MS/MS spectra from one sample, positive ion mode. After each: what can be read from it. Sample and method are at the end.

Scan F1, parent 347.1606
85.0286 18 C4H5O2+
115.0393 17 C5H7O3+
136.0761 16 C8H10NO+
174.0916 25 C11H12NO+
203.0442 66
215.1178 18 C13H15N2O+
216.1021 20 C13H14NO2+
231.1128 24 C13H15N2O2+
241.0970 36 C14H13N2O2+
255.1129 86 C15H15N2O2+ (C3H8O3 lost)
283.1078 100 C16H15N2O3+ (C2H8O2 lost)
284.1111 26
315.1339 35 C17H19N2O4+ (CH4O lost)
329.1498 20 C18H21N2O4+ (H2O lost)
ID: Likely formula C18H22N2O5 ([M+H]+, ion C18H23N2O5+). RT 3.7 min.

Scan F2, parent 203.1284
55.0548 14 C4H7+
60.0449 79
83.0856 19 C6H11+
87.0441 26 C4H7O2+
93.0699 10 C7H9+
97.1013 81 C7H13+
107.0856 18 C8H11+ (C2H8O4 lost)
125.0964 100 C8H13O+ (C2H6O3 lost)
126.0999 12
135.0809 21 C9H11O+ (CH8O3 lost)
138.0552 10
153.0913 15 C9H13O2+ (CH6O2 lost)
186.0914 21
203.1280 28 C10H19O4+ precursor
ID: Tentatively Sebacic acid, O=C(O)CCCCCCCCC(=O)O or a related isomer (C10H18O4, [M+H]+). RT 3.7 min.
Possible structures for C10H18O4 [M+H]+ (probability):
- COC(=O)CCCCCCCC(=O)O 0.30
- Sebacic acid, O=C(O)CCCCCCCCC(=O)O 0.15
- not listed 0.55

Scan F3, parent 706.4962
59.0496 43 C3H7O+
87.0443 10 C4H7O2+
87.0804 5 C5H11O+
89.0598 100 C4H9O2+
101.0599 15 C5H9O2+
103.0756 31 C5H11O2+
117.0547 6 C5H9O3+
131.0708 5 C6H11O3+
133.0863 38 C6H13O3+
147.1021 21 C7H15O3+
191.1284 5 C9H19O4+
409.2846 5
521.7950 4
692.8472 4
ID: Tentative composition C33H72NO14+. RT 3.7 min.
Possible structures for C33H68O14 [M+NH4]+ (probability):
- CCCCCCOCCOCCOCCOCCOCCOCCOCCOCCOCCOCCOCCOCCOCCOC (in silico) 0.12
- not listed 0.88

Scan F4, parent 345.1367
165.0702 3
166.0780 9
201.0471 100 C13H10Cl+ (*C(c1ccccc1)c1ccc(Cl)cc1)
202.0505 15
203.0442 18
ID: [M+H]+ of C19H21ClN2O2, probably De(carboxymethoxy) cetirizine acetic acid, O=C(O)CN1CCN(C(c2ccccc2)c2ccc(Cl)cc2)CC1. Likely class: Benzene and substituted derivatives. RT 3.8 min.
Possible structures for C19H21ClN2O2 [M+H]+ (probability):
- De(carboxymethoxy) cetirizine acetic acid, O=C(O)CN1CCN(C(c2ccccc2)c2ccc(Cl)cc2)CC1 0.77
- not listed 0.23

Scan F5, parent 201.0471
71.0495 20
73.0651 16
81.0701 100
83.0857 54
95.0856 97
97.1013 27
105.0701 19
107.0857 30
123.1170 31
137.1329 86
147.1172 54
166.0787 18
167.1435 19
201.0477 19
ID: Tentative composition C13H10Cl+. This scan alone may not settle the call. Some main peaks are unassigned, so the spectrum may be mixed. RT 3.8 min.

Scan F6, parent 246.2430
57.0704 2 C4H9+
70.0655 2
85.1014 1
88.0758 7
97.1013 1 C7H13+
102.0915 3
106.0865 5
124.0873 14
125.0906 1
125.0965 1 C8H13O+
228.2324 5 C14H30NO+ (H2O lost)
229.1436 1
229.2360 1
246.2429 100 C14H32NO2+ precursor
ID: Ion formula C14H32NO2+; adduct and structure open. RT 3.8 min.

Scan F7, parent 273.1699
60.0448 15
81.0701 20 C6H9+
95.0858 22 C7H11+
109.0287 16 C6H5O2+
121.0287 100 C7H5O2+
123.0807 36 C8H11O+
151.0391 15
151.0757 55
167.0342 40
179.0342 27
197.0450 38
209.1541 45 C13H21O2+ (CH2O2 + H2O lost)
227.1642 17 C13H23O3+ (CH2O2 lost)
255.1594 16 C14H23O4+ (H2O lost)
ID: Tentative composition C14H25O5+. RT 3.8 min.

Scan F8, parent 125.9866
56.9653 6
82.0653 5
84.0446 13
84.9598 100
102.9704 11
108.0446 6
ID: Reads as calcium adduct ion (CaC3H4NO2+). RT 3.8 min.

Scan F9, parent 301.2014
55.0548 12 C4H7+
69.0703 32 C5H9+
83.0857 48 C6H11+
85.0286 94 C4H5O2+
95.0857 13 C7H11+
111.0806 37 C7H11O+
139.0759 13 C8H11O2+
157.0859 32 C8H13O3+
164.9212 12
175.0971 38 C8H15O4+
201.0553 100
215.1283 31 C11H19O4+ (C5H10O lost)
243.1594 15 C13H23O4+ (C3H6O lost)
301.2013 46 C16H29O5+ precursor
ID: Tentative composition C16H29O5+. This scan alone may not settle the call. RT 3.8 min.

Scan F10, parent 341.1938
59.0497 18 C3H7O+
81.0701 9 C6H9+
85.0286 20 C4H5O2+
93.0700 5 C7H9+
95.0856 9 C7H11+
109.1013 9 C8H13+
119.0857 5 C9H11+
137.0965 6 C9H13O+
181.0685 6
199.0794 11
219.1745 33 C15H23O+
220.1780 14
283.1000 6
341.1938 100 C16H30NaO6+ precursor
ID: Likely formula C16H30O6 ([M+Na]+, ion C16H30NaO6+). RT 3.8 min.

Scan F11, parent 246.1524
67.0546 20 C5H7+
69.0703 24 C5H9+
76.0218 15 C2H6NS+
81.0701 41 C6H9+
83.0857 13 C6H11+
86.9900 10 C3H3OS+
87.0264 28 C4H7S+
101.0421 13 C5H9S+
124.0873 78
142.1594 67 C9H20N+
200.1474 29 C11H22NS+ (CH2O2 lost)
229.1259 78 C12H21O2S+ (NH3 lost)
230.1293 11
246.1524 100 C12H24NO2S+ precursor
ID: Ion formula C12H24NO2S+; adduct and structure open. RT 3.8 min.

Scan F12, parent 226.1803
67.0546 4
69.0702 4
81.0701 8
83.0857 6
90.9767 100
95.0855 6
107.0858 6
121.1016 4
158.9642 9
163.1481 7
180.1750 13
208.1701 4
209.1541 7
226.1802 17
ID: Tentative composition C13H24NO2+. Some main peaks are unassigned, so the spectrum may be mixed. RT 3.8 min.

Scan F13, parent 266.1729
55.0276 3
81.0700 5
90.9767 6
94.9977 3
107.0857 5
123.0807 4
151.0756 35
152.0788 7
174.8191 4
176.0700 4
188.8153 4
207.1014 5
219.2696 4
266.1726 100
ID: Ion formula C13H25NNaO3+; adduct and structure open. Another ion of the same compound would help confirm this. RT 3.8 min.

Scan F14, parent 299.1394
69.0702 26 C5H9+
83.0857 49 C6H11+
89.0598 20
91.8879 20
95.0855 24 C7H11+
109.0649 22 C7H9O+
111.0806 21 C7H11O+
123.0808 27 C8H11O+
130.0503 24 C5H8NO3+
157.0859 21 C8H13O3+
164.9207 18
175.0968 32
215.1280 23
299.1389 100 C17H19N2O3+ precursor
ID: Likely formula C17H18N2O3 ([M+H]+, ion C17H19N2O3+). This scan alone may not settle the call. RT 3.8 min.

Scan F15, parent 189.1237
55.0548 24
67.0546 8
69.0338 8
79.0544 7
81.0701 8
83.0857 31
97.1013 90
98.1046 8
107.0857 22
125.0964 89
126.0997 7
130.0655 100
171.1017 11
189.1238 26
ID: Tentative composition C8H17N2O3+. RT 3.9 min.

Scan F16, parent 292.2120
55.0547 4
69.0702 18 C5H9+
83.0856 6 C6H11+
97.1012 23 C7H13+
107.0856 6 C8H11+
125.0963 35 C8H13O+
135.0807 3
171.1016 27
189.1124 55 C9H17O4+
190.1158 6
239.1641 4
257.1747 100 C14H25O4+ (H2O + NH3 lost)
258.1781 19
275.1852 4 C14H27O5+ (NH3 lost)
ID: [M+NH4]+ of C14H26O5; best candidate, uncertain: neopentyl glycol azelate, CC(C)(CO)COC(=O)CCCCCCCC(=O)O. RT 3.9 min.
Possible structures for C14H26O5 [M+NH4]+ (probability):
- neopentyl glycol azelate, CC(C)(CO)COC(=O)CCCCCCCC(=O)O 0.54
- 9-(5-hydroxypentoxy)-9-oxononanoic acid, O=C(O)CCCCCCCC(=O)OCCCCCO 0.04
- not listed 0.42

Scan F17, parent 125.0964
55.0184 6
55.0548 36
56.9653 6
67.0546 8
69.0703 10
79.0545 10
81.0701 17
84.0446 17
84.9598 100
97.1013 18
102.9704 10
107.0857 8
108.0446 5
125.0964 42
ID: Likely formula C8H12O ([M+H]+, ion C8H13O+). RT 3.9 min.

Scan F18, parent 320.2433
83.0857 9 C6H11+
90.0544 8
97.1012 19 C7H13+
112.0531 9
125.0967 16 C8H13O+
140.0825 8
171.1019 17 C9H15O3+
179.2051 8
181.9688 8
189.1127 31 C9H17O4+
222.1460 8
251.8725 10
257.1751 100 C14H25O4+ (C2H9NO lost)
258.1789 12
ID: Likely formula C16H30O5 ([M+NH4]+, ion C16H34NO5+). RT 3.9 min.

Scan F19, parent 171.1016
55.0548 57 C4H7+
67.0546 11 C5H7+
69.0703 10 C5H9+
79.0544 12 C6H7+ (C3H8O3 lost)
81.0701 10 C6H9+ (C3H6O3 lost)
83.0857 37 C6H11+ (C3H4O3 lost)
89.0710 7
97.1013 65 C7H13+ (C2H2O3 lost)
100.1122 77
107.0857 13 C8H11+ (CH2O2 + H2O lost)
113.1075 24
125.0964 20 C8H13O+ (CH2O2 lost)
142.1468 100
143.1500 8
ID: Likely formula C9H14O3 ([M+H]+, ion C9H15O3+). RT 3.9 min.

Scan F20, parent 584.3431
81.0701 15 C6H9+
133.1015 20 C10H13+
141.0187 18 C6H5O4+
147.1171 17 C11H15+
159.1173 29 C12H15+
161.1326 24 C12H17+
195.1387 15 C12H19O2+
201.1642 14 C15H21+
297.1674 14
299.1392 12
355.2632 100 C24H35O2+
356.2671 19
357.2796 51 C24H37O2+
373.2739 26 C24H37O3+
ID: Likely formula C30H46O10 ([M+NH4]+, ion C30H50NO10+). RT 3.9 min.

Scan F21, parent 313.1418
60.0812 10
69.0703 3
85.0286 100 C4H5O2+
135.1171 5 C10H15+
148.0761 3
191.0820 4
255.1594 8 C14H23O4+ (H3KO lost)
287.1388 6
ID: Likely formula C14H26O5 ([M+K]+, ion C14H26KO5+). Another ion of the same compound would help confirm this. RT 3.9 min.

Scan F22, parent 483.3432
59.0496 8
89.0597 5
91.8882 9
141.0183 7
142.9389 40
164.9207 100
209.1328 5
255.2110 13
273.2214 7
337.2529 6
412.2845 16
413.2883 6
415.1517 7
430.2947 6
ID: Ion formula C26H47N2O6+; adduct and structure open. This scan alone may not settle the call. Some main peaks are unassigned, so the spectrum may be mixed. RT 3.9 min.

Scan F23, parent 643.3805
76.0395 98 C2H6NO2+
85.0649 10 C5H9O+
135.1172 8 C10H15+
141.0186 14 C6H5O4+
158.0813 9 C7H12NO3+
161.1325 9 C12H17+
175.1483 7 C13H19+
321.2576 18 C24H33+
339.2684 28 C24H35O+
414.3004 48 C26H40NO3+
415.3032 14
432.3111 100 C26H42NO4+
433.3143 28
450.3215 14 C26H44NO5+
ID: Tentatively Glycochenodeoxycholic acid 3-glucuronide, CC(CCC(=O)NCC(=O)O)C1CCC2C3C(O)CC4CC(OC5OC(C(=O)O)C(O)C(O)C5O)CCC4(C)C3CCC12C or a related isomer (C32H51NO11, [M+NH4]+). Likely class: Steroids and steroid derivatives. RT 3.9 min.
Possible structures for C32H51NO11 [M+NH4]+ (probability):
- Glycochenodeoxycholic acid 3-glucuronide, CC(CCC(=O)NCC(=O)O)C1CCC2C3C(O)CC4CC(OC5OC(C(=O)O)C(O)C(O)C5O)CCC4(C)C3CCC12C 0.33
- not listed 0.67

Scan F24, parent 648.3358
59.0496 13 C3H7O+
87.0442 8 C4H7O2+
89.0598 29 C4H9O2+
91.8882 7
133.0862 10 C6H13O3+
269.1633 7
299.1392 9
365.2328 7 C21H33O5+
397.2711 11 C24H38NaO3+
429.7732 7
472.3036 100 C26H43NNaO5+
473.3069 26
544.3003 8
580.3134 8 C30H46NO10+ (C2H5NaO lost)
ID: Tentatively Glycochenodeoxycholic acid 3-glucuronide, CC(CCC(=O)NCC(=O)O)C1CCC2C3C(O)CC4CC(OC5OC(C(=O)O)C(O)C(O)C5O)CCC4(C)C3CCC12C or a related isomer (C32H51NO11, [M+Na]+). Likely class: Steroids and steroid derivatives. Another ion of the same compound would help confirm this. RT 3.9 min.

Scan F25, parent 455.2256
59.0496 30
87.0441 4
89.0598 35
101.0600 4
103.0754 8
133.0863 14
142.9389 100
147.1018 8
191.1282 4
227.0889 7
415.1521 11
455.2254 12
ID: Ion formula C21H36NaO9+; adduct and structure open. This scan alone may not settle the call. Some main peaks are unassigned, so the spectrum may be mixed. RT 3.9 min.

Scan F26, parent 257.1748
69.0702 38 C5H9+
79.0544 12 C6H7+
81.0700 14 C6H9+
93.0700 14 C7H9+
95.0856 20 C7H11+
97.0649 19 C6H9O+
107.0857 26 C8H11+
135.1172 78 C10H15+
153.1275 38 C10H17O+
167.0857 51
168.0890 27
217.1436 27 C11H21O4+ (C3H4 lost)
221.1538 13 C14H21O2+ (2 H2O lost)
257.1748 100 C14H25O4+ precursor
ID: Tentative composition C14H25O4+. RT 3.9 min.
Possible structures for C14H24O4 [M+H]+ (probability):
- 1,5-dioxacyclohexadecane-6,16-dione, O=C1CCCCCCCCCC(=O)OCCCO1 0.27
- 2-methyl-1,4-dioxacyclopentadecane-5,15-dione, CC1COC(=O)CCCCCCCCCC(=O)O1 0.19
- not listed 0.54

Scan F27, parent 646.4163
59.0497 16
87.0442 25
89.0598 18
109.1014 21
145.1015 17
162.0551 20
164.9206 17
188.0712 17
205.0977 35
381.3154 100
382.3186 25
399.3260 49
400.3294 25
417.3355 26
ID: Ion formula C33H60NO11+; adduct and structure open. This scan alone may not settle the call. RT 4.0 min.

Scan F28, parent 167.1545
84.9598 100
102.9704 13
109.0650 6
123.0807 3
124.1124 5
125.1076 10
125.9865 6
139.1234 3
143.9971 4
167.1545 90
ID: Tentative composition C10H19N2+. This spectrum alone may not be enough to confirm it. RT 4.0 min.

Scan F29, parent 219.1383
82.9451 33
90.9768 26
91.8869 5
91.8895 9
105.0701 6 C8H9+
117.0702 15 C9H9+
121.0652 13 C8H9O+ (C6H10O lost)
159.1170 100 C12H15+ (C2H4O2 lost)
160.1204 16
177.0913 55 C11H13O2+ (C3H6 lost)
178.0950 11
191.1075 4 C12H15O2+ (C2H4 lost)
201.1285 4 C14H17O+ (H2O lost)
219.1383 8 C14H19O2+ precursor
ID: Likely formula C14H18O2 ([M+H]+, ion C14H19O2+). This scan alone may not settle the call. RT 4.0 min.
Possible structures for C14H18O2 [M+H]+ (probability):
- 1-(4-propan-2-ylphenyl)pentane-1,4-dione, CC(=O)CCC(=O)c1ccc(C(C)C)cc1 0.16
- not listed 0.84

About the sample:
Organism or sample type: Homo sapiens
Mass spectrometer: Q Exactive
Study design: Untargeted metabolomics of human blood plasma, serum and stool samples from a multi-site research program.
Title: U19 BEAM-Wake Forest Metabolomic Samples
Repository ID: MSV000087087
